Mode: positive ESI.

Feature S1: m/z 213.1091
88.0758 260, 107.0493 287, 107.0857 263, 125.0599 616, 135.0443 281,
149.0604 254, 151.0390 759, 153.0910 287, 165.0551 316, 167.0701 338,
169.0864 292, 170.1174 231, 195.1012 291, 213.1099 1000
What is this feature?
Ion formula probably C9H18NaO4+. The call may need more than this one scan. It comes off at 68 s.

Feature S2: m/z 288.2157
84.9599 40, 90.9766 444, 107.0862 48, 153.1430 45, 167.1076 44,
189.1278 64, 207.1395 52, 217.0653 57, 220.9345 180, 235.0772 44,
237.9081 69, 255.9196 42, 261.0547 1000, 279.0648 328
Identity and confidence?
Reads as inorganic or metal-containing ion. A better scan would help confirm this. It comes off at 70 s.

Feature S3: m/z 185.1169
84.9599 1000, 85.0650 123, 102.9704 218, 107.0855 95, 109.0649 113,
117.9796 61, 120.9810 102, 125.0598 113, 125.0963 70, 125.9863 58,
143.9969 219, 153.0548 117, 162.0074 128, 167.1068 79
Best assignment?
Ion C10H17O3+, likely [M+H]+ of C10H16O3; structure open. Much of the strong signal is not assigned to this ion. It comes off at 71 s.

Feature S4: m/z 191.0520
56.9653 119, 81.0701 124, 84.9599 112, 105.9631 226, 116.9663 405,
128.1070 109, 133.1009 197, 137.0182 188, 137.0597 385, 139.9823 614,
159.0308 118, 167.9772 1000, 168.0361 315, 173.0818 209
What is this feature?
No annotation. It comes off at 67 s.

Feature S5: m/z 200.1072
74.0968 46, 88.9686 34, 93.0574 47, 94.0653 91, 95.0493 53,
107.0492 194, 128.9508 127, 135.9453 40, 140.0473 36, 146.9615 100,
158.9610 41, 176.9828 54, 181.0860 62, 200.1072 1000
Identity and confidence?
Ion C13H14NO+, likely [M+H]+ of C13H13NO; structure open. It comes off at 72 s.

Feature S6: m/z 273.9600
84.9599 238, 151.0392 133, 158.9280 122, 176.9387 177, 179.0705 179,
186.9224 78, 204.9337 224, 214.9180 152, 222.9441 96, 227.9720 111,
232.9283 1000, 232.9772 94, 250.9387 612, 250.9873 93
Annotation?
Reads as inorganic or metal-containing ion. It comes off at 74 s.

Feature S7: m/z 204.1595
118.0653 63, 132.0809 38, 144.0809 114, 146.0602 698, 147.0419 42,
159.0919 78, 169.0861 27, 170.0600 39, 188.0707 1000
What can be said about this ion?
The ion is C10H22NO3+. A better scan would help confirm this. Much of the strong signal is not assigned to this ion. It comes off at 71 s.

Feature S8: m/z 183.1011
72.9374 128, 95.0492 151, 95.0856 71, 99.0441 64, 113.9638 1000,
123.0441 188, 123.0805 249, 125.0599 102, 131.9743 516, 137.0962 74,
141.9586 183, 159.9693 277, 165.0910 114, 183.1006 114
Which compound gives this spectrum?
Ion C10H15O3+, likely [M+H]+ of C10H14O3; structure open. Much of the strong signal is not assigned to this ion. It comes off at 73 s.

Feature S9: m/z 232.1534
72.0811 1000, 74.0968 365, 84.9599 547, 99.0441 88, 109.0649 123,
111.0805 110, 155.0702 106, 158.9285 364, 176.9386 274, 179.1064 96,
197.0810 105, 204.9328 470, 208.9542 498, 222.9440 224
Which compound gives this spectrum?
The ion is C11H22NO4+. Much of the strong signal is not assigned to this ion. It comes off at 76 s.

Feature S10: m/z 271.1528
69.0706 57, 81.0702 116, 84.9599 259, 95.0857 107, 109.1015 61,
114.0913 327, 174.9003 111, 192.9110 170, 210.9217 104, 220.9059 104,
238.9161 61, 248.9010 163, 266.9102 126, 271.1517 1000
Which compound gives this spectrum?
Ion formula probably C12H24NaO5+. A better scan would help confirm this. It comes off at 69 s.

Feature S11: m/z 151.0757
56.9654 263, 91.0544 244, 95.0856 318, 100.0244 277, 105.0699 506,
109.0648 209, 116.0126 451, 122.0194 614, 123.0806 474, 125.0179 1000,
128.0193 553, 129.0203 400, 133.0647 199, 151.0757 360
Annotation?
Ion C9H11O2+, likely [M+H]+ of C9H10O2; structure open. Much of the strong signal is not assigned to this ion. It comes off at 69 s.

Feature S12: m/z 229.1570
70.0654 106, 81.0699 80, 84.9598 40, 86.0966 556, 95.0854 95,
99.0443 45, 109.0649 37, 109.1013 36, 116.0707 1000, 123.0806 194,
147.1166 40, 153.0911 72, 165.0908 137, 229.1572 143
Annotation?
Small ions: 123.0806 C8H11O+, 95.0854 C7H11+, 81.0699 C6H9+, 70.0654 C4H8N+. It comes off at 73 s.

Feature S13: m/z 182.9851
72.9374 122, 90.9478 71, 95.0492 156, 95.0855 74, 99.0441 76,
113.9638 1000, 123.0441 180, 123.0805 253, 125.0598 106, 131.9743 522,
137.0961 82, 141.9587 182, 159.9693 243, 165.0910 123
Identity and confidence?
Likely iron adduct ion: FeC5H7N2O2+. A better scan would help confirm this. It comes off at 73 s.

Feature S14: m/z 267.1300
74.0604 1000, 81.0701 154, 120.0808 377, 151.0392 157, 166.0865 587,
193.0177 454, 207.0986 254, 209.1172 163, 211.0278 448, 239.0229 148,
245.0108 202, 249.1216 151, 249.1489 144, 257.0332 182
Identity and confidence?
Small ions: 81.0701 C6H9+, 74.0604 C3H8NO+. It comes off at 71 s.

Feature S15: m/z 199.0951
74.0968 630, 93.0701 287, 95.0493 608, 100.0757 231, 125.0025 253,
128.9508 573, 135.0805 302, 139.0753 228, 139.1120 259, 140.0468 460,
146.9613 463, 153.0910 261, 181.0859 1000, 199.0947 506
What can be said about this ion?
Precursor loses H2O to 181.0859, CH2O2 to 153.0910, C2H4O2 to 139.0753, CH2O2 + H2O to 135.0805. Small ions: 139.1120 C9H15O+, 93.0701 C7H9+. It comes off at 78 s.

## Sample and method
Species: Homo sapiens
Mass spectrometer: Q Exactive
Method: C18 positive ESI, Q Exactive
Material: nasal cavity
Extract: ethanol-water (9:1)
Clinical group: healthy
Title: Amerindians UrbanizationGradient
